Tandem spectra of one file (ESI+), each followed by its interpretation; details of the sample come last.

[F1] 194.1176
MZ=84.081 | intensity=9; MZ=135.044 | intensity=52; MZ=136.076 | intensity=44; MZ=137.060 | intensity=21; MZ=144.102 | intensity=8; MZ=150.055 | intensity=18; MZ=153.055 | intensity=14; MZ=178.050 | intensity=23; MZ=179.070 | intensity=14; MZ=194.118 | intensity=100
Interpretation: Ion C11H16NO2+, likely [M+H]+ of C11H15NO2; structure open. Estimated probability 0.86. Retention time: 43 s.
Assigned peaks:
  194.118 C11H16NO2+ (precursor)
  150.055 C8H8NO2+ (C3H8 lost)
  144.102 C7H14NO2+ (C4H2 lost)
  137.060 C8H9O2+ (C3H7N lost)
  136.076 C8H10NO+ (C3H6O lost)
  135.044 C8H7O2+ (C3H9N lost)
  84.081 C5H10N+

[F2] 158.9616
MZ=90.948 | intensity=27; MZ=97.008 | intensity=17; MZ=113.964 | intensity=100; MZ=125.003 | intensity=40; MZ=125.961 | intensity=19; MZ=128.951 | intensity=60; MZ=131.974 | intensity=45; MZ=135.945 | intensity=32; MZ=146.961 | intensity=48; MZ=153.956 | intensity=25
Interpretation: Likely inorganic or metal-containing ion. Estimated probability 0.80. Retention time: 43 s.

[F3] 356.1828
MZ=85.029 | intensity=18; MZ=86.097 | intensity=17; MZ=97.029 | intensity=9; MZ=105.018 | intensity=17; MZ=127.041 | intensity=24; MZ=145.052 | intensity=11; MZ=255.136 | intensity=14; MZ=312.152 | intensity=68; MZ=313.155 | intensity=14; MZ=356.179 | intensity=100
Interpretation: Fragments with one fitting formula: 105.018 C3H5O4+, 97.029 C5H5O2+, 86.097 C5H12N+, 85.029 C4H5O2+. Possible markers: 86.097 (leucine or isoleucine immonium). No confident formula. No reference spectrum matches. Retention time: 43 s.

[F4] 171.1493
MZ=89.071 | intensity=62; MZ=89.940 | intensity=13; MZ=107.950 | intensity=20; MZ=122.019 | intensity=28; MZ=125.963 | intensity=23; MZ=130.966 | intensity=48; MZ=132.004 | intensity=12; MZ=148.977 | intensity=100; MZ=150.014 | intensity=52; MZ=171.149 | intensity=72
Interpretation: Best ion formula, uncertain: C9H19N2O+. The call may need more than this one scan. Much of the strong signal is not assigned to this ion. Retention time: 44 s.

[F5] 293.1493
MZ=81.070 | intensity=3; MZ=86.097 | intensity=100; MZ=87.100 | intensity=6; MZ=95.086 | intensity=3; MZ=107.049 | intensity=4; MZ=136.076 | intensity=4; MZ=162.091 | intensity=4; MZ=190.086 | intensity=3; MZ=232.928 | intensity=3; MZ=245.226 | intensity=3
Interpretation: Best ion formula, uncertain: C13H22N2NaO4+. Another ion of the same compound would help confirm this. Estimated probability 0.75. Retention time: 45 s.
Assigned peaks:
  162.091 C10H12NO+
  107.049 C7H7O+
  86.097 C5H12N+

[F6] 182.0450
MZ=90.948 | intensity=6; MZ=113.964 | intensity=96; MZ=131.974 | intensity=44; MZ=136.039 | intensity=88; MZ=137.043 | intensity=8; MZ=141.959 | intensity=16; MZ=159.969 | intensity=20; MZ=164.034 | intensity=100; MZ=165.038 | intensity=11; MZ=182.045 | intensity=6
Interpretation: [M+H]+ of C8H7NO4; probably DIBOA, O=C1C(O)Oc2ccccc2N1O or a near isomer. Estimated probability 0.75. Retention time: 46 s.
Structure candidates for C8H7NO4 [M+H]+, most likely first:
  DIBOA, O=C1C(O)Oc2ccccc2N1O (0.46)
  O=C1Nc2ccc(O)cc2OC1O (0.04)
  none of these (0.50)
Assigned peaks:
  182.045 C8H8NO4+ (precursor)
  164.034 C8H6NO3+ (H2O lost)
  136.039 C7H6NO2+ (CH2O2 lost)

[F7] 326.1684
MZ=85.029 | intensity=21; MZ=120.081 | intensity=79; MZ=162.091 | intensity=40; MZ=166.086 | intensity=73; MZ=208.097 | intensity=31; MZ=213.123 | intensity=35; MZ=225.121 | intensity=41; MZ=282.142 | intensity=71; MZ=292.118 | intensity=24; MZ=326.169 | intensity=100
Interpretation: Best ion formula, uncertain: C13H25N3NaO5+. Estimated probability 0.59. Retention time: 46 s.
Assigned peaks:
  326.169 C13H25N3NaO5+ (precursor)
  282.142 C11H21N3NaO4+ (C2H4O lost)
  225.121 C9H18N2NaO3+
  213.123 C10H17N2O3+
  208.097 C11H14NO3+
  166.086 C9H12NO2+
  162.091 C10H12NO+
  120.081 C8H10N+
  85.029 C4H5O2+

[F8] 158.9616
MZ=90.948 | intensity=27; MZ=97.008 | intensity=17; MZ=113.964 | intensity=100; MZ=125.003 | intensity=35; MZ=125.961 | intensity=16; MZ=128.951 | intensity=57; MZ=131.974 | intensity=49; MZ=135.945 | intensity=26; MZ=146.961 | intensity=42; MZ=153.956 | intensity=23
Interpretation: Likely inorganic or metal-containing ion. Estimated probability 0.80. Retention time: 49 s.

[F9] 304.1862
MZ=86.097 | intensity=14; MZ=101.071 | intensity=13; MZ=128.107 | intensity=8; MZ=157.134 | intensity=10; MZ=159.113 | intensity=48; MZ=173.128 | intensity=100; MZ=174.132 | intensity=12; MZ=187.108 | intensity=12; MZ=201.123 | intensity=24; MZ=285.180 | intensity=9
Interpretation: Ion C13H26N3O5+, likely [M+H]+ of C13H25N3O5; structure open. Estimated probability 0.78. Retention time: 51 s.
Assigned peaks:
  201.123 C9H17N2O3+
  187.108 C8H15N2O3+
  173.128 C8H17N2O2+
  159.113 C7H15N2O2+
  157.134 C8H17N2O+
  128.107 C7H14NO+
  101.071 C4H9N2O+
  86.097 C5H12N+

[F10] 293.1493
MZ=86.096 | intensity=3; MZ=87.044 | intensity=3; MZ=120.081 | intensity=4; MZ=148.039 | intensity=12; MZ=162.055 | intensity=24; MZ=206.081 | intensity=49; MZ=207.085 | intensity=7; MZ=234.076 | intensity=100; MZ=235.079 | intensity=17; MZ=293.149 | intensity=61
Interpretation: Best ion formula, uncertain: C15H21N2O4+. Estimated probability 0.56. Retention time: 51 s.
Assigned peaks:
  293.149 C15H21N2O4+ (precursor)
  234.076 C12H12NO4+ (C3H9N lost)
  206.081 C11H12NO3+ (C4H9NO lost)
  162.055 C9H8NO2+
  148.039 C8H6NO2+

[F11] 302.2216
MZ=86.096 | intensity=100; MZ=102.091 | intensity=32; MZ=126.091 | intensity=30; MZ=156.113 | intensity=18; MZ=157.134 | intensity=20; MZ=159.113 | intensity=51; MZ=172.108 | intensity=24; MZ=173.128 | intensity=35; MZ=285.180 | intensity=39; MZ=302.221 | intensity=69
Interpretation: Fragments with one fitting formula: 156.113 C7H14N3O+, 86.096 C5H12N+. Possible markers: 86.096 (leucine or isoleucine immonium). No confident formula. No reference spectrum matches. Retention time: 52 s.

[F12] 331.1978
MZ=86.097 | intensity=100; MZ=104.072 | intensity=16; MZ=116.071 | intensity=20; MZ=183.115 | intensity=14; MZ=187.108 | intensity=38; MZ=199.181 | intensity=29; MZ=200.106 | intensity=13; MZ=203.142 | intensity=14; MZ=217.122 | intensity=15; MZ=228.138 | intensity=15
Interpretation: Ion C14H27N4O5+, likely [M+H]+ of C14H26N4O5; structure open. Estimated probability 0.89. Retention time: 57 s.
Assigned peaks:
  228.138 C13H16N4+•
  217.122 C12H15N3O+•
  203.142 C12H17N3+•
  199.181 C11H23N2O+
  187.108 C8H15N2O3+
  116.071 C5H10NO2+
  86.097 C5H12N+

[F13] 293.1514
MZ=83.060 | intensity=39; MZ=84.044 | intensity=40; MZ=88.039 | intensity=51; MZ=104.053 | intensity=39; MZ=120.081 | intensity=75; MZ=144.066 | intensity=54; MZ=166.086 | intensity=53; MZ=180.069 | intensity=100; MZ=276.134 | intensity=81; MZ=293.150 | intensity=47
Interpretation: Ion C12H25N2O4S+, likely [M+H]+ of C12H24N2O4S; structure open. This scan alone may not settle the call. Estimated probability 0.71. Retention time: 57 s.
Assigned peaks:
  293.150 C12H25N2O4S+ (precursor)
  180.069 C6H14NO3S+
  166.086 C9H12NO2+
  144.066 C6H10NO3+
  120.081 C8H10N+
  104.053 C4H10NS+
  88.039 C3H6NO2+
  84.044 C4H6NO+
  83.060 C4H7N2+

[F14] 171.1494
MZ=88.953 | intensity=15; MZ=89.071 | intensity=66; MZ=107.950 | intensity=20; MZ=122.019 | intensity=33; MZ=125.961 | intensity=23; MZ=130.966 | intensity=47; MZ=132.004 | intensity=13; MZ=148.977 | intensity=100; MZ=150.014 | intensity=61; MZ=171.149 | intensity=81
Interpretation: Best ion formula, uncertain: C9H19N2O+. This scan alone may not settle the call. Much of the strong signal is not assigned to this ion. Retention time: 59 s.

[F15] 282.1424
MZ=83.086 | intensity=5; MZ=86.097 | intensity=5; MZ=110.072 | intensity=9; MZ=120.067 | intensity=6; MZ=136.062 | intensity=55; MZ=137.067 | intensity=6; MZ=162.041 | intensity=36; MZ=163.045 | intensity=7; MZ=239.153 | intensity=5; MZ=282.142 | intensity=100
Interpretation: Fragments with one fitting formula: 86.097 C5H12N+, 83.086 C6H11+. No confident formula. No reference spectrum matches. Retention time: 59 s.

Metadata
Organism or sample type: Zea mays with Bacillus subtilis
Acquired on: Q-Exactive
Preparation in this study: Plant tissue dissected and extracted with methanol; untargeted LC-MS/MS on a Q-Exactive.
Material: corn plant tissue
Extract: methanol
Treatment: Bacillus subtilis inoculation
Study: Corn-Bacillus Interaction V
Keywords: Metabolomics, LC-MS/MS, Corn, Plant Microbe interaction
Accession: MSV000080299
